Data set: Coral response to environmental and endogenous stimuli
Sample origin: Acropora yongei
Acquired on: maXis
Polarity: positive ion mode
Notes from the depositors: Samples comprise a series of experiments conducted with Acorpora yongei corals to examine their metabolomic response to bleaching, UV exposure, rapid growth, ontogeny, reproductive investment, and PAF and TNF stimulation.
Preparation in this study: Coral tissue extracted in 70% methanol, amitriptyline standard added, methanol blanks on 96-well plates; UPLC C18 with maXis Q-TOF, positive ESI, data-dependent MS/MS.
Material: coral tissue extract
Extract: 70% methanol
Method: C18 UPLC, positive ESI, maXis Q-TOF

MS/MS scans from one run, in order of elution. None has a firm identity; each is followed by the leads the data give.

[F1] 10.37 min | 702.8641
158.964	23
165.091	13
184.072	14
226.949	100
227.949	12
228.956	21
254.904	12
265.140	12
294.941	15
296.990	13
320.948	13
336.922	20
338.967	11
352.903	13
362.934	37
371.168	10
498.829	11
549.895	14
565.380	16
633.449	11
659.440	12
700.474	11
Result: Probably not a sample metabolite as such: salt cluster ion, C7H14O21P2Na9+. This scan alone may not settle the call. Confidence 0.80.

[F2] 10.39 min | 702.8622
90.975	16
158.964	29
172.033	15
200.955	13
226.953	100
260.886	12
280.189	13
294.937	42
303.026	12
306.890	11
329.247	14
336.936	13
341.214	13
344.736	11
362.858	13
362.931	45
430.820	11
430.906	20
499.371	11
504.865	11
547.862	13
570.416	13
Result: Probably not a sample metabolite as such: salt cluster ion, C7H14O21P2Na9+. This scan alone may not settle the call. Confidence 0.80.

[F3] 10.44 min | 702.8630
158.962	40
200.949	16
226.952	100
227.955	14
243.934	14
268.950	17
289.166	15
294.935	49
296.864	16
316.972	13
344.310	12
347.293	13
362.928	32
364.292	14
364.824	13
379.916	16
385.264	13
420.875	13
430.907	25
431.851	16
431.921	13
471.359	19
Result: Probably not a sample metabolite as such: salt cluster ion, C7H14O21P2Na9+. This scan alone may not settle the call. Confidence 0.80.

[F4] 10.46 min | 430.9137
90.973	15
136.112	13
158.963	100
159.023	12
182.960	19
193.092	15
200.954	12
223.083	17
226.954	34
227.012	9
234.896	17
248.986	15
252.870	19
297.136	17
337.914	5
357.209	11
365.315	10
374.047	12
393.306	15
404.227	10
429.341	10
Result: Likely inorganic or metal-containing ion. This scan alone may not settle the call. Confidence 0.78.

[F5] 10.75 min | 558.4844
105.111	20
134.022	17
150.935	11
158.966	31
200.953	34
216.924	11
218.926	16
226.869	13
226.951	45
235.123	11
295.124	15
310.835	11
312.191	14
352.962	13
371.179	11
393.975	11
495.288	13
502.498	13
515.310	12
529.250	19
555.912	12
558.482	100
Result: Ion formula probably C34H65NNaO3+. This ion alone may not settle the call. Some main peaks are unassigned, so the spectrum may be mixed.

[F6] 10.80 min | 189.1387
100.953	9
106.907	8
130.065	8	C9H8N+
134.096	100	C9H12N+
134.942	4
135.097	23
135.116	8	C10H15+
136.112	7	C9H14N+
145.073	9
145.090	11
148.115	23
149.120	65
150.063	5
150.123	17
159.092	15	C10H11N2+
160.114	8
162.110	8
163.081	8
173.091	8
174.093	10
174.130	7
175.119	8
Result: The ion is C12H17N2+. This scan alone may not settle the call. Confidence 0.92.

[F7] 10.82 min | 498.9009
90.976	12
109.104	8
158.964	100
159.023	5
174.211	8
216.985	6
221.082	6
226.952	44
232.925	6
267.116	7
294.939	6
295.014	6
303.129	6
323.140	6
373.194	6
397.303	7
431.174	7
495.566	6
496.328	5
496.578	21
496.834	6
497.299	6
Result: Likely inorganic or metal-containing ion. This scan alone may not settle the call. Confidence 0.78.

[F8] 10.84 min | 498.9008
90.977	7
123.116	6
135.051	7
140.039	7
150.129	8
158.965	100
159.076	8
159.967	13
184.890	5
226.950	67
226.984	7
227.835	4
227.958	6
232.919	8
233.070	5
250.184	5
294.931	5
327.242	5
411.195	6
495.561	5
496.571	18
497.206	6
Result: Likely inorganic or metal-containing ion. Confidence 0.80.

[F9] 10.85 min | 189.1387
107.084	14	C8H11+
120.081	11	C8H10N+
134.097	100	C9H12N+
135.101	24
136.108	10
136.140	15
145.076	10	C9H9N2+
146.091	10
148.112	22	C10H14N+
149.119	95
150.120	22
158.095	15	C11H12N+
159.101	10
160.113	24	C11H14N+
161.062	6
161.115	16
173.102	13
174.131	15
175.129	11
189.140	23	C12H17N2+ precursor
Result: Ion formula probably C12H17N2+. This scan alone may not settle the call. Confidence 0.79.

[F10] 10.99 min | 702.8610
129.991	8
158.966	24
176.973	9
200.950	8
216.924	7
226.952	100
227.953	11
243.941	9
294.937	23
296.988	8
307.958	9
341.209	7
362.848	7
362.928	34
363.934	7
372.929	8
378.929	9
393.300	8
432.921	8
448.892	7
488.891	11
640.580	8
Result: Probably not a sample metabolite as such: salt cluster ion, C7H14O21P2Na9+. This scan alone may not settle the call. Confidence 0.80.

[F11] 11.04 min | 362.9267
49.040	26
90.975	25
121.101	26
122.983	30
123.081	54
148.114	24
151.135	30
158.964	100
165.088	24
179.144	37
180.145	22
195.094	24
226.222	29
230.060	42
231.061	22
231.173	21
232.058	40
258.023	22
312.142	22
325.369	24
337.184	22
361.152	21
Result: Likely inorganic or metal-containing ion. This scan alone may not settle the call. Confidence 0.66.

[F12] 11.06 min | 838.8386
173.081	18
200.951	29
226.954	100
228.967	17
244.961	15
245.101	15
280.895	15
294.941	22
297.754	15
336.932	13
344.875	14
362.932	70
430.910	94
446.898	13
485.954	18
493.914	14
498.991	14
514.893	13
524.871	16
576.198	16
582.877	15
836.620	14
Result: Probably not a sample metabolite as such: salt cluster ion, C9H8O17F12P2Na7+. This scan alone may not settle the call. Confidence 0.72.

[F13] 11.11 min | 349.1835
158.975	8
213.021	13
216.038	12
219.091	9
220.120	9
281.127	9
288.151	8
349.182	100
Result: Ion formula probably C18H23F2N4O+.

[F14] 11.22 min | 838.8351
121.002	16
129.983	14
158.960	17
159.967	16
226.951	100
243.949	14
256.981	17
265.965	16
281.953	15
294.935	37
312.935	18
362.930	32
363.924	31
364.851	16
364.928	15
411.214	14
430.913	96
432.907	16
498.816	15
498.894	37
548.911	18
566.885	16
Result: Probably not a sample metabolite as such: salt cluster ion, C9H8O17F12P2Na7+. This scan alone may not settle the call. Confidence 0.72.

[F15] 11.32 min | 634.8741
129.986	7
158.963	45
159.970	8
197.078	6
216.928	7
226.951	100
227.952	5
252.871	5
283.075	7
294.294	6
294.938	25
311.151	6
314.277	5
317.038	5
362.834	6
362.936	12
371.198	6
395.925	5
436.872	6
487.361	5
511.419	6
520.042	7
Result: Likely inorganic or metal-containing ion. This scan alone may not settle the call. Confidence 0.77.
